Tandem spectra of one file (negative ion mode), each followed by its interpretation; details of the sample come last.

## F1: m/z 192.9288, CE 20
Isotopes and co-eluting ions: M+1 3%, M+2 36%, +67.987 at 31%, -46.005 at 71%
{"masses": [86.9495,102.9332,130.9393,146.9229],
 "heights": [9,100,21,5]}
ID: Reads as inorganic or metal-containing ion. (p = 0.80). Retention time: 1036 s.

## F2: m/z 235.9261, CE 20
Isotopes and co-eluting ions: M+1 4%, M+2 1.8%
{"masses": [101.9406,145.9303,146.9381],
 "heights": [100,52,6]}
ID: Reads as inorganic or metal-containing ion. (p = 0.80). Retention time: 1037 s.

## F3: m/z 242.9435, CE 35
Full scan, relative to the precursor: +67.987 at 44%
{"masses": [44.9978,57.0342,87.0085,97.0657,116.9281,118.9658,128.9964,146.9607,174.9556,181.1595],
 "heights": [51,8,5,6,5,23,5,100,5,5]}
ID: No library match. Formula: undetermined. Retention time: 1037 s.

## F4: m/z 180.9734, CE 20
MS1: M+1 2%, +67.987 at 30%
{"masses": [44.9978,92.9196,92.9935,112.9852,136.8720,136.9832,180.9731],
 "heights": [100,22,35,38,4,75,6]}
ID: Reads as inorganic or metal-containing ion. (p = 0.80). Retention time: 1037 s.

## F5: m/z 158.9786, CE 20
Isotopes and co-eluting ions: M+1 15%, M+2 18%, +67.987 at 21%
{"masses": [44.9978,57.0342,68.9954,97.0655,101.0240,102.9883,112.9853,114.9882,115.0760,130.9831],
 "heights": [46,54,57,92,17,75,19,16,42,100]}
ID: Probably not a sample metabolite as such: magnesium adduct ion, MgC4H2NO3Na-. (p = 0.52). Retention time: 1038 s.

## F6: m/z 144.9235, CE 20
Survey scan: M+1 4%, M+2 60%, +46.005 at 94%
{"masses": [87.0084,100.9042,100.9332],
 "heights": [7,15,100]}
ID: Reads as inorganic or metal-containing ion. (p = 0.80). Retention time: 1038 s.

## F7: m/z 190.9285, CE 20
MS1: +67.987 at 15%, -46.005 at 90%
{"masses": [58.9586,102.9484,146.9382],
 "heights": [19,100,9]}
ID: Reads as inorganic or metal-containing ion. (p = 0.80). Retention time: 1039 s.

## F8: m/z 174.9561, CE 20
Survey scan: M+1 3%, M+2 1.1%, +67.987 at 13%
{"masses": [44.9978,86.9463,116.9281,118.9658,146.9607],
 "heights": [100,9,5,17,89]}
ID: Reads as inorganic or metal-containing ion. (p = 0.80). Retention time: 1039 s.

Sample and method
Source: Homo sapiens
MS platform: Thermo Orbitrap Fusion Lumos Tribrid
Preparation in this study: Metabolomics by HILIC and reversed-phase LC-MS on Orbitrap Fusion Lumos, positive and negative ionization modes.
Treatment: untreated control
Material: CAR-T cells
Method: reversed-phase negative mode
Health: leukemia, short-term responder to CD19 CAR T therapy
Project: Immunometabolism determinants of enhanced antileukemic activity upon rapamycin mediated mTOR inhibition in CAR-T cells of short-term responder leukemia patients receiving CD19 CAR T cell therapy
